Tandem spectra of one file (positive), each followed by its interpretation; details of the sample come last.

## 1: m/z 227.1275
* 121.0648 (100) = C8H9O+ (C4H10O3 lost)
* 89.0603 (84) = C4H9O2+ (C8H10O2 lost)
* 93.0707 (71) = C7H9+ (C5H10O4 lost)
* 77.0368 (60)
* 95.0821 (44)
* 167.0159 (36)
* 197.0293 (32)
* 129.0682 (30) = C10H9+ (C2H10O4 lost)
* 91.0554 (26)
* 209.1919 (20)
* 57.0697 (18) = C4H9+ (C8H10O4 lost)
* 196.9747 (18)
* 149.1293 (13)
* 132.9616 (12)
Result: Ion C12H19O4+, likely [M+H]+ of C12H18O4; structure open. Retention 16.5 min.
Structure candidates for C12H18O4 [M+H]+, most likely first: 2-[2-(2-phenoxyethoxy)ethoxy]ethanol, OCCOCCOCCOc1ccccc1 (0.39); other (0.61)

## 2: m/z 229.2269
* 229.2263 (100) = precursor
* 71.0839 (24)
* 57.0699 (22) = C4H9+ (C9H20N2O lost)
* 61.0405 (13)
* 186.2202 (9) = C12H28N+ (HNCO lost)
* 81.0705 (4) = C6H9+ (C7H20N2O lost)
* 96.0541 (3)
* 99.0765 (2)
* 88.9743 (1)
* 172.8711 (1)
Result: Ion formula C13H29N2O+; adduct and structure open. Likely class: Carboximidic acids and derivatives. Retention 16.5 min.

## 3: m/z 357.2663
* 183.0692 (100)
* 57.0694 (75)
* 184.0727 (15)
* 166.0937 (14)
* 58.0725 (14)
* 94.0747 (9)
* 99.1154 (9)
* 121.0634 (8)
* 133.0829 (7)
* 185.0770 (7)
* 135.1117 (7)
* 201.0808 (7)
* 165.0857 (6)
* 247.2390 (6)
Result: Unknown. Retention 16.5 min.

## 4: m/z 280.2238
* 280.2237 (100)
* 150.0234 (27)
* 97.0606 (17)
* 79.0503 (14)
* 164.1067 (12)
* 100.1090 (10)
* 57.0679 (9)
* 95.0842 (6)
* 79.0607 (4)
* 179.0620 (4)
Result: Tentative composition C17H30NO2+. This scan alone may not settle the call. Retention 16.5 min.

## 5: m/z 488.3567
* 89.0595 (100)
* 277.2153 (100)
* 133.0853 (92)
* 359.2052 (82) = C18H31O7+ (C8H19N lost)
* 57.0696 (79) = C4H9+
* 209.1177 (61) = C12H17O3+
* 165.0903 (51) = C10H13O2+
* 233.1881 (45) = C16H25O+
* 471.3302 (37) = C26H47O7+ (NH3 lost)
* 121.0632 (22) = C8H9O+
* 177.1091 (20)
* 93.0685 (15) = C7H9+
* 271.1504 (14)
* 488.3562 (14) = precursor
Result: [M+NH4]+ of C26H46O7; best candidate, uncertain: CC(C)(C)CC(C)(C)c1ccc(OCCOCCOCCOCCOCCOCCO)cc1. Likely class: Benzene and substituted derivatives. Retention 16.5 min.
Structure candidates for C26H46O7 [M+NH4]+, most likely first: CC(C)(C)CC(C)(C)c1ccc(OCCOCCOCCOCCOCCOCCO)cc1 (0.69); other (0.31)

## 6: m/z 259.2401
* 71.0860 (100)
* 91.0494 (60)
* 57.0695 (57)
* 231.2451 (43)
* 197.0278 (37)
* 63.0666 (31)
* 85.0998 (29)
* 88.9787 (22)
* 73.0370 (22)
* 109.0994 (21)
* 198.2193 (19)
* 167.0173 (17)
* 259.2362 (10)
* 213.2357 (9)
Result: Neutral losses: CO to 231.2451. Retention 16.6 min.

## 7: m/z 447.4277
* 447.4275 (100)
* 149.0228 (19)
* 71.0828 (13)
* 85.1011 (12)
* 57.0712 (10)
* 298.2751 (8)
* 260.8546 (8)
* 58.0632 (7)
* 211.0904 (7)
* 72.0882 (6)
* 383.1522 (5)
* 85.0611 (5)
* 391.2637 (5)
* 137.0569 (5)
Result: Tentative composition C27H56N2NaO+. Another ion of the same compound would help confirm this. Retention 16.7 min.

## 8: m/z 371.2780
* 57.0689 (100) = C4H9+
* 83.0495 (38) = C5H7O+
* 371.2784 (33) = precursor
* 70.0627 (22)
* 127.1117 (19) = C8H15O+
* 55.0542 (15) = C4H7+
* 197.1539 (12) = C12H21O2+ (C9H18O3 lost)
* 189.1612 (12)
* 266.9998 (12)
* 109.1019 (11) = C8H13+
* 99.0624 (10)
* 125.1177 (9)
* 183.0686 (8)
* 268.2653 (8)
Result: Tentative composition C21H39O5+. Retention 16.7 min.

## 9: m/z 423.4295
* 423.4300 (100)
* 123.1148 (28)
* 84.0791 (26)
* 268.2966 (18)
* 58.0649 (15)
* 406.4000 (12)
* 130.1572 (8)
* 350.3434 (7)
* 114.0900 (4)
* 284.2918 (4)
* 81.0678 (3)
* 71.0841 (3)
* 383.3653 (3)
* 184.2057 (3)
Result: Ion formula C27H55N2O+; adduct and structure open. This scan alone may not settle the call. Retention 16.7 min.

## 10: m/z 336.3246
* 83.0845 (100) = C6H11+
* 123.1173 (92) = C9H15+
* 89.0601 (85)
* 81.0689 (73) = C6H9+
* 57.0694 (54) = C4H9+
* 95.0845 (52) = C7H11+
* 109.1003 (48) = C8H13+
* 97.0640 (44) = C6H9O+
* 301.2885 (43) = C22H37+ (H2O + NH3 lost)
* 319.2988 (40) = C22H39O+ (NH3 lost)
* 71.0499 (36) = C4H7O+
* 114.0916 (32) = C6H12NO+
* 137.1296 (32)
* 55.0520 (31)
Result: Likely the lipid FA 22:2 amide (C22H41NO, [M+H]+). Retention 16.7 min.

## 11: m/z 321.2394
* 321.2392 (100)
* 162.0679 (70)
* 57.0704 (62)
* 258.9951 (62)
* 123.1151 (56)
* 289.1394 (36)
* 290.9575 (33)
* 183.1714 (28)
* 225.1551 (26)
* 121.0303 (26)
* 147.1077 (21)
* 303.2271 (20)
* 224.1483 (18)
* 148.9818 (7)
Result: Neutral losses: H2O to 303.2271. Retention 16.8 min.

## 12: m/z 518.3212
* 104.1064 (100) = C5H14NO+
* 184.0723 (87) = C5H15NO4P+
* 518.3237 (41) = precursor
* 86.0970 (18) = C5H12N+
* 146.9816 (17)
* 459.2463 (10) = C23H40O7P+ (C3H9N lost)
* 313.2737 (9) = C19H37O3+
* 149.0933 (8)
* 500.3073 (7)
* 69.0681 (6)
* 395.2799 (5)
* 130.0768 (5)
* 235.1482 (5) = C18H19+
* 455.3065 (5)
Result: Ion C26H49NO7P+, likely [M+H]+ of C26H48NO7P; structure open. Likely class: Glycerophospholipids. Retention 16.8 min.

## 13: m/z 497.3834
* 57.0696 (100) = C4H9+
* 497.3821 (49) = precursor
* 127.1125 (13) = C8H15O+
* 99.1172 (10) = C7H15+
* 83.0471 (3)
* 73.0263 (2)
* 128.1143 (2)
Result: Tentatively CCCCC(CC)C(=O)OCC(CO)(COC(=O)C(CC)CCCC)COC(=O)C(CC)CCCC or a related isomer (C29H54O7, [M+H-H2O]+). Retention 16.9 min.
Structure candidates for C29H54O7 [M+H-H2O]+, most likely first: CCCCC(CC)C(=O)OCC(CO)(COC(=O)C(CC)CCCC)COC(=O)C(CC)CCCC (0.30); CCCC(CCC)C(=O)OCC(CO)(COC(=O)C(CCC)CCC)COC(=O)C(CCC)CCC (in silico) (0.05); other (0.65)

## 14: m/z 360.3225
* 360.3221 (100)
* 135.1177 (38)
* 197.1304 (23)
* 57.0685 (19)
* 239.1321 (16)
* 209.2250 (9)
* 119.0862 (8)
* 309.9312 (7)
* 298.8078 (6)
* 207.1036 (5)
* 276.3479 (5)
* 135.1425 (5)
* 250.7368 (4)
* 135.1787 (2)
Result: Ion formula C22H43NNaO+; adduct and structure open. Another ion of the same compound would help confirm this. Retention 16.9 min.

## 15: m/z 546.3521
* 487.2782 (100) = C23H45NaO7P+ (C3H9N lost)
* 104.1069 (90) = C5H14NO+
* 546.3510 (29) = precursor
* 86.0954 (22) = C5H12N+
* 497.3815 (18)
* 183.0690 (15)
* 147.0769 (13)
* 99.1189 (12)
* 151.0826 (10)
* 57.0705 (9) = C4H9+
* 95.0837 (9)
* 61.0413 (8)
* 498.3865 (8)
* 54.9864 (7)
Result: Likely the lipid LPC 18:0 (C26H54NO7P, [M+Na]+). Retention 16.9 min.

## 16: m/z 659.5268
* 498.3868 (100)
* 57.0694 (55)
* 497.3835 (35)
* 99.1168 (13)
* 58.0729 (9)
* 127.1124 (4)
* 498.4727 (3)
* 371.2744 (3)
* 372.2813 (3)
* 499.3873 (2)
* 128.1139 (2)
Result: Tentative composition C37H72NO8+. What was isolated is the M+1 isotope of that ion. Retention 16.9 min.

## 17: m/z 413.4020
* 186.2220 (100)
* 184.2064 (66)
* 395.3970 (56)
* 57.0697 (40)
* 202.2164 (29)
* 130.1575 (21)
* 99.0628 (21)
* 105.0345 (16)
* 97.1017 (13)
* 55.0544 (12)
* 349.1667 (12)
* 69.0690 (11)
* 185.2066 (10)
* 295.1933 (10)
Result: No annotation. Retention 17.0 min.

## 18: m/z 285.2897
* 130.1586 (100) = C8H20N+ (C9H17NO lost)
* 57.0693 (29) = C4H9+
* 285.2885 (18) = precursor
* 156.1360 (13)
* 74.0962 (7) = C4H12N+
* 131.1616 (3)
* 100.0752 (3)
Result: Likely 1,1,3,3-Tetrabutylurea, CCCCN(CCCC)C(O)=[N+](CCCC)CCCC (C17H36N2O, [M+H]+). Retention 17.0 min.
Structure candidates for C17H37N2O [M+H]+, most likely first: 1,1,3,3-Tetrabutylurea, CCCCN(CCCC)C(O)=[N+](CCCC)CCCC (0.72); other (0.28)

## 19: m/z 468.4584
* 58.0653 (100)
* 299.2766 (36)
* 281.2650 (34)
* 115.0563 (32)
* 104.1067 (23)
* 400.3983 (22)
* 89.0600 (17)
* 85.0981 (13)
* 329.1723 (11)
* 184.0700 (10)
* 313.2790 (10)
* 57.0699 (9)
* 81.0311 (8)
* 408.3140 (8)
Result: Neutral losses: C5H8 to 400.3983. Retention 17.0 min.

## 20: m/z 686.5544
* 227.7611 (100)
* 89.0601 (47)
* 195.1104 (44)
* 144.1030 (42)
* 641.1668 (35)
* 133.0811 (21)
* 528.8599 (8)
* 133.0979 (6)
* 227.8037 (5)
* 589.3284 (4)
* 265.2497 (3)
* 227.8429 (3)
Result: Ion formula C39H76NO8+; adduct and structure open. This scan alone may not settle the call. Retention 17.1 min.

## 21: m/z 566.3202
* 507.2439 (100) = C25H41NaO7P+ (C3H9N lost)
* 146.9815 (89) = C2H5NaO4P+
* 566.3155 (26) = precursor
* 361.2726 (23)
* 80.0489 (16) = C5H6N+
* 86.0957 (14) = C5H12N+
* 383.2543 (12)
* 203.1793 (10) = C15H23+
* 89.0603 (9)
* 133.0867 (8)
* 83.0587 (7)
* 115.0718 (7)
* 81.0520 (6)
* 338.3317 (6)
Result: Likely the lipid LPC 20:4 (C28H50NO7P, [M+Na]+). Retention 17.1 min.

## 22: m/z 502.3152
* 133.1010 (100) = C10H13+
* 149.0960 (21) = C10H13O+
* 171.1022 (21) = C9H15O3+
* 189.1119 (15) = C9H17O4+
* 111.0803 (14) = C7H11O+
* 153.0892 (12) = C9H13O2+
* 85.0638 (5) = C5H9O+
* 55.0543 (5) = C4H7+
* 69.0338 (4) = C4H5O+
* 133.1423 (4)
* 69.0703 (4)
* 361.2700 (4)
* 79.0532 (3)
* 87.0813 (3)
Result: Likely CCCc1ccc(C2OC(C(O)CO)C3OC(c4ccc(CCC)cc4)OC(CCC)C3O2)cc1 (C29H40O6, [M+NH4]+). Likely class: Benzene and substituted derivatives. Retention 17.1 min.
Structure candidates for C29H40O6 [M+NH4]+, most likely first: CCCc1ccc(C2OC(C(O)CO)C3OC(c4ccc(CCC)cc4)OC(CCC)C3O2)cc1 (0.79); other (0.21)

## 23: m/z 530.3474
* 133.0995 (100) = C10H13+
* 189.1110 (37) = C9H17O4+
* 171.1021 (28) = C9H15O3+
* 149.0952 (16) = C10H13O+
* 85.0656 (12) = C5H9O+
* 81.0696 (11) = C6H9+
* 337.1982 (7) = C19H29O5+ (C12H19NO lost)
* 83.0834 (7)
* 97.0653 (6) = C6H9O+
* 57.0702 (5) = C4H9+
* 96.0871 (5)
* 103.0378 (5) = C4H7O3+
* 85.0258 (5)
* 67.0516 (4)
Result: Ion C31H48NO6+, likely [M+NH4]+ of C31H44O6; structure open. Likely class: Benzene and substituted derivatives. Retention 17.1 min.

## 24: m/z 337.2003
* 149.0942 (100)
* 85.0651 (77) = C5H9O+
* 55.0536 (64) = C4H7+
* 57.0690 (56) = C4H9+
* 81.0695 (47) = C6H9+
* 111.0799 (45) = C7H11O+
* 99.0792 (42) = C6H11O+
* 69.0339 (39) = C4H5O+
* 171.1012 (39) = C9H15O3+ (C10H14O2 lost)
* 69.0698 (36) = C5H9+
* 153.0913 (34) = C9H13O2+ (C10H16O3 lost)
* 83.0854 (30) = C6H11+
* 97.1005 (29) = C7H13+
* 85.0272 (27) = C4H5O2+
Result: Ion C19H29O5+, likely [M+H]+ of C19H28O5; structure open. Retention 17.1 min.

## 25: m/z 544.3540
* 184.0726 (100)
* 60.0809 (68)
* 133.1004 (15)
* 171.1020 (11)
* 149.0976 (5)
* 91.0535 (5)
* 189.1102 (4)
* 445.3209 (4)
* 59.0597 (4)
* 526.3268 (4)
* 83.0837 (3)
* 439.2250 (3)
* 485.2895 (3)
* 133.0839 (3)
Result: Not annotated. Retention 17.1 min.

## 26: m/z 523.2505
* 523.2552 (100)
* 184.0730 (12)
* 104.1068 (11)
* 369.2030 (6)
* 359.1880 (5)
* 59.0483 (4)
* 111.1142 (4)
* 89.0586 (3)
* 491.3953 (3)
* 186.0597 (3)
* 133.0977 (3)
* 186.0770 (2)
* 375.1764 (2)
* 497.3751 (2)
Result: Unassigned. Retention 17.1 min.

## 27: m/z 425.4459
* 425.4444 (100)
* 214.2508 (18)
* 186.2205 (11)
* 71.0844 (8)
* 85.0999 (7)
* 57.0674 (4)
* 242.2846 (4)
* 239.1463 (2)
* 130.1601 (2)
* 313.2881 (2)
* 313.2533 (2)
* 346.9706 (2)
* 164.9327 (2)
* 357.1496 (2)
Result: Candidate ion formulas, none certain: C27H57N2O+ (46% of fragment height). Retention 17.1 min.

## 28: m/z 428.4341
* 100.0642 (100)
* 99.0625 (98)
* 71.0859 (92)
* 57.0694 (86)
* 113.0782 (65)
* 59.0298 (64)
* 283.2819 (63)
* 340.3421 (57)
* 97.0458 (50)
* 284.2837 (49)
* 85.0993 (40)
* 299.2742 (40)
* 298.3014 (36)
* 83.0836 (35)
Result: Unassigned. Retention 17.1 min.

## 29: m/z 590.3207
* 531.2465 (100) = C27H41NaO7P+ (C3H9N lost)
* 104.1068 (64) = C5H14NO+
* 590.3210 (18) = precursor
* 86.0948 (13)
* 133.0994 (6)
* 146.9808 (5) = C2H5NaO4P+
* 133.0871 (5)
* 62.0606 (4)
* 532.2486 (4)
* 106.0863 (4)
* 184.1672 (4)
* 57.0692 (4)
* 89.0603 (3)
* 573.4010 (3)
Result: Tentatively the lipid LPC 22:6 (C30H50NO7P, [M+Na]+). Retention 17.2 min.

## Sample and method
Source: Mus musculus
MS platform: 6545 Q-TOF LC/MS
Study design: Bronchoalveolar lavage fluid from mice with or without induced acute respiratory distress syndrome (ARDS) was profiled by untargeted LC-MS/MS. ARDS mice received sham, LPS, or engineered extracellular vesicles (IL4 or IL10) treatments, compared with healthy controls.
This injection: health: healthy; treatment: no ARDS, untreated; extract: chloroform-methanol-water (1:3:1); latitude and longitude as deposited: 40.00 N, 83.02 W; material: bronchoalveolar lavage fluid
Data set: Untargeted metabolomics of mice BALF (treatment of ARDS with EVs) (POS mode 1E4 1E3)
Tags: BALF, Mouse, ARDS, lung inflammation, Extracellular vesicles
